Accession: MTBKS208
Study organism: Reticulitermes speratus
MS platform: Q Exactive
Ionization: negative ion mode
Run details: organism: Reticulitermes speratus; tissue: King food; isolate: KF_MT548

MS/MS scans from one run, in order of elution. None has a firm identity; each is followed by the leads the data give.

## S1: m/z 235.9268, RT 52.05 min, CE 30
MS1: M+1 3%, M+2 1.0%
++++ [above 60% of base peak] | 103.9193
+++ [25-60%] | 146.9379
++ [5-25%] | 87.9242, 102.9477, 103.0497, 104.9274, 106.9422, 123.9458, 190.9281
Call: Likely inorganic or metal-containing ion.

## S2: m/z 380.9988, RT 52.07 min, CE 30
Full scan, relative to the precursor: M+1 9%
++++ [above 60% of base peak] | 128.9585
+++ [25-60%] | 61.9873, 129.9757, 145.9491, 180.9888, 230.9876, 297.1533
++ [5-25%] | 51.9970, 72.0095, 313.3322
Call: Likely inorganic or metal-containing ion.

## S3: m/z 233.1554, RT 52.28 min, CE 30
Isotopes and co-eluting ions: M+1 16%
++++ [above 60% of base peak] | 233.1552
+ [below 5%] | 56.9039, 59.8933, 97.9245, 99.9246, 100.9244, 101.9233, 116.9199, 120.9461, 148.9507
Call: Likely inorganic or metal-containing ion. This scan alone may not settle the call.

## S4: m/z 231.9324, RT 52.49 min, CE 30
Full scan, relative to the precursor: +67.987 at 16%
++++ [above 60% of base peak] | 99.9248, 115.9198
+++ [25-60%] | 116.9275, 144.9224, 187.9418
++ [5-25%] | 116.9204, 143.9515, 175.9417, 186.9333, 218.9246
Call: Likely inorganic or metal-containing ion.

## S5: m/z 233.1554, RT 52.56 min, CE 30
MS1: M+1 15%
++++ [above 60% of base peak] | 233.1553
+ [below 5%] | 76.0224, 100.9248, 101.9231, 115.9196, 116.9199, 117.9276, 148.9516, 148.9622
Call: Likely inorganic or metal-containing ion.

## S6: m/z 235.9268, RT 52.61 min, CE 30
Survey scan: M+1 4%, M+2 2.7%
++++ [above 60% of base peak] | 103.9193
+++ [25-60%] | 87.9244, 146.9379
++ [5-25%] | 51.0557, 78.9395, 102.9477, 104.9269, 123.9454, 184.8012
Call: Likely inorganic or metal-containing ion.

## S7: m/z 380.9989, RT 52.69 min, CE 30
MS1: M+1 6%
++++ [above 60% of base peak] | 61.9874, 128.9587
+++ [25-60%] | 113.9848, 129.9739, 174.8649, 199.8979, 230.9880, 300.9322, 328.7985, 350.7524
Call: Likely inorganic or metal-containing ion.

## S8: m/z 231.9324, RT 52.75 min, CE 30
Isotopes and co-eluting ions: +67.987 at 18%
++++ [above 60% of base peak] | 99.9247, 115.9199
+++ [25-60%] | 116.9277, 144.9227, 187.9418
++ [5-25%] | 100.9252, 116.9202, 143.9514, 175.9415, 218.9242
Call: Likely inorganic or metal-containing ion.

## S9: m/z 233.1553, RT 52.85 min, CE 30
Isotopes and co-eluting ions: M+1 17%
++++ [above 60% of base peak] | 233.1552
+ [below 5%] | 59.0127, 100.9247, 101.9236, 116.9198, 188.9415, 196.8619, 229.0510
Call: Likely inorganic or metal-containing ion. This scan alone may not settle the call.

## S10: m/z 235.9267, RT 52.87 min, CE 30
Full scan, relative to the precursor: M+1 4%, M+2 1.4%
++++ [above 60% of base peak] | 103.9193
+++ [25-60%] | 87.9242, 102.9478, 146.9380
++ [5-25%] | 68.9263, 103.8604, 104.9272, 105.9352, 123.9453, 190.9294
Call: Likely inorganic or metal-containing ion.

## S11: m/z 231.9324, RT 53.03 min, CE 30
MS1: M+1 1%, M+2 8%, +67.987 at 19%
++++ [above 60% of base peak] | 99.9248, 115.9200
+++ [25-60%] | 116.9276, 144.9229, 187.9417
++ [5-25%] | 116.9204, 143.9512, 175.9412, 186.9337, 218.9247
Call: Likely inorganic or metal-containing ion.

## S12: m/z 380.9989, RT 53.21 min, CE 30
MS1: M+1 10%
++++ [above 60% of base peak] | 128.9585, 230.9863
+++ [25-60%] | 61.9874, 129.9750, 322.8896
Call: Likely inorganic or metal-containing ion.

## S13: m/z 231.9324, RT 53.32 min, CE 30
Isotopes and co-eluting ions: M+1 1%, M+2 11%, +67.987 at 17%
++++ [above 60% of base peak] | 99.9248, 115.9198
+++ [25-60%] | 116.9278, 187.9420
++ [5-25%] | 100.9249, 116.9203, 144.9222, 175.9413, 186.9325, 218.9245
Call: Likely inorganic or metal-containing ion.

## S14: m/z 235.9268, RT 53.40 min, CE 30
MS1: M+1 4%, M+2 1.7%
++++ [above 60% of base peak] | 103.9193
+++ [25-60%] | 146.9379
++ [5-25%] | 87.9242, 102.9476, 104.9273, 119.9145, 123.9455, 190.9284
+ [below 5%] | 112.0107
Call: Likely inorganic or metal-containing ion.

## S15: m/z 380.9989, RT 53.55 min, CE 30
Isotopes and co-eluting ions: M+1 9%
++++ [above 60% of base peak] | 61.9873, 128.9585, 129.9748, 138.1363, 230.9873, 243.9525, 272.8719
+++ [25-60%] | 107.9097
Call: Likely inorganic or metal-containing ion.

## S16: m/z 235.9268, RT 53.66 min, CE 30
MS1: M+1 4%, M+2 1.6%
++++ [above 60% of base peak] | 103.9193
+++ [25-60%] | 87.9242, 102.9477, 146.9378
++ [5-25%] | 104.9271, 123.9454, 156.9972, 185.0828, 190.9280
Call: Likely inorganic or metal-containing ion.

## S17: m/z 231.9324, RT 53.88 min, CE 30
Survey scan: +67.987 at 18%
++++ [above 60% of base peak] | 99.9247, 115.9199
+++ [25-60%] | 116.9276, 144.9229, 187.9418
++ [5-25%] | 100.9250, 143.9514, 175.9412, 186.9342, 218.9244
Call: Likely inorganic or metal-containing ion.

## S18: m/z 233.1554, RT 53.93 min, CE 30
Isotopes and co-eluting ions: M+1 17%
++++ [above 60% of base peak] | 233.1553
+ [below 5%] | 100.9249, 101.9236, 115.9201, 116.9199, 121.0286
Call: Likely inorganic or metal-containing ion. This scan alone may not settle the call.

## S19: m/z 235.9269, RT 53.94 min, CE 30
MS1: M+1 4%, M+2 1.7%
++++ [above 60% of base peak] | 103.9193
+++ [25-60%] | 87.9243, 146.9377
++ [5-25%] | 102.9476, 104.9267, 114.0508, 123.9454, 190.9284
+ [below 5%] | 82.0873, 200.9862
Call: Likely inorganic or metal-containing ion.

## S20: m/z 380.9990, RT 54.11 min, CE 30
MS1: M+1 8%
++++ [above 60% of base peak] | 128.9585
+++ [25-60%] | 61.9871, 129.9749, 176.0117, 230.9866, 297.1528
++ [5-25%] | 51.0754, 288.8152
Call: Likely inorganic or metal-containing ion.

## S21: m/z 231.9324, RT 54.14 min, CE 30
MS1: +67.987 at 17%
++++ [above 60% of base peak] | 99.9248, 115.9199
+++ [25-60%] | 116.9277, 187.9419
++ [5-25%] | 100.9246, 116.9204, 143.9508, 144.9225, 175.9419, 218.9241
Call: Likely inorganic or metal-containing ion.

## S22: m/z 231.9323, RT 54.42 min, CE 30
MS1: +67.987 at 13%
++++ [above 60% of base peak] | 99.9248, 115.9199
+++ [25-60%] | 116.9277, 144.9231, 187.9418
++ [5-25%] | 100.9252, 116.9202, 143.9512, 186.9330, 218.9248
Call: Likely inorganic or metal-containing ion.

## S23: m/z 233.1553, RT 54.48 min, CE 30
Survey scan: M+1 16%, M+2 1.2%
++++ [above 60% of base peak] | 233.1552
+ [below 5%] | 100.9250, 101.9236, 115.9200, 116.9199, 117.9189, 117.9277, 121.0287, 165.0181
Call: Likely inorganic or metal-containing ion.

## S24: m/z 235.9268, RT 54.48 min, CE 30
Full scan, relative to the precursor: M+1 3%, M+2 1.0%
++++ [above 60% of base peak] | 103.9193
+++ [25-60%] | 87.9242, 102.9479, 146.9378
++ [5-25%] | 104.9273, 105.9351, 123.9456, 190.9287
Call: Likely inorganic or metal-containing ion.

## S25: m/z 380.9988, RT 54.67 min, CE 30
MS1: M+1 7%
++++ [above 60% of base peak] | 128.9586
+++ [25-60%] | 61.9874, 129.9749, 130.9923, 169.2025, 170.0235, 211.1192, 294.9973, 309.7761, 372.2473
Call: Likely inorganic or metal-containing ion.

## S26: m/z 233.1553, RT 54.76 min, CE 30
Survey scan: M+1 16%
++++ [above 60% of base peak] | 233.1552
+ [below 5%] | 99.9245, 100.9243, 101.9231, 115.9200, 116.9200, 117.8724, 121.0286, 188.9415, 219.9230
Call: Likely inorganic or metal-containing ion.

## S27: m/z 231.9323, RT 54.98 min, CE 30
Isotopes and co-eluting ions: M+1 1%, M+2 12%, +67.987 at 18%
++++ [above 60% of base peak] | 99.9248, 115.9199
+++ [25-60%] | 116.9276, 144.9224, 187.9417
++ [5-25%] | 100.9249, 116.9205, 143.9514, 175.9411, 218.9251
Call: Likely inorganic or metal-containing ion.

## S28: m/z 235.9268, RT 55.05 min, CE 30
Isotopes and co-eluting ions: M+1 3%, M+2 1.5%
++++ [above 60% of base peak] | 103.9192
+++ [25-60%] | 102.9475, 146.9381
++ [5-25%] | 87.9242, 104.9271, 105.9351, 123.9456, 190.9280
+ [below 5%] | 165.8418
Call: Likely inorganic or metal-containing ion.

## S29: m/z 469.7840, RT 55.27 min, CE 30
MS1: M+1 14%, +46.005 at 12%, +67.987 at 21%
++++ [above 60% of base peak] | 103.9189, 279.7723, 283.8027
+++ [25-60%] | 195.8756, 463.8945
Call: Likely inorganic or metal-containing ion.

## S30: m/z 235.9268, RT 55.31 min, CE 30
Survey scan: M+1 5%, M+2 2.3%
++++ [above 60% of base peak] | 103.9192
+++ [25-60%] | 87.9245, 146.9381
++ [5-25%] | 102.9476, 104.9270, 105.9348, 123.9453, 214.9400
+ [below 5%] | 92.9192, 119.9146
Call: Likely inorganic or metal-containing ion.

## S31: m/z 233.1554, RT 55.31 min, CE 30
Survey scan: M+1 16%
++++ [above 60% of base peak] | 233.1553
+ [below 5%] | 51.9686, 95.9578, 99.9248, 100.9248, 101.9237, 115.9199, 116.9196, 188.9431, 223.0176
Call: Likely inorganic or metal-containing ion.

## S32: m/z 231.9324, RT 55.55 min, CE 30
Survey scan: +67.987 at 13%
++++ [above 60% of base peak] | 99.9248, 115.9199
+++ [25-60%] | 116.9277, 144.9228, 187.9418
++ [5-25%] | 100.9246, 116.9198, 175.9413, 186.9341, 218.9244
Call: Likely inorganic or metal-containing ion.

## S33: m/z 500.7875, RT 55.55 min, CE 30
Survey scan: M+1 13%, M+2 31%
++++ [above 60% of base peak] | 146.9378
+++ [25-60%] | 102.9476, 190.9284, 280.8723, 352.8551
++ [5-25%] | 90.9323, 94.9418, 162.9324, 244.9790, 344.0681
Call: Likely inorganic or metal-containing ion.

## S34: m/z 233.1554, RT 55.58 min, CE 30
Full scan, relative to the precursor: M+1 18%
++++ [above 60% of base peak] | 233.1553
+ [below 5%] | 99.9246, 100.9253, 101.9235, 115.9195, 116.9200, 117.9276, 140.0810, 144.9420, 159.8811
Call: Likely inorganic or metal-containing ion.
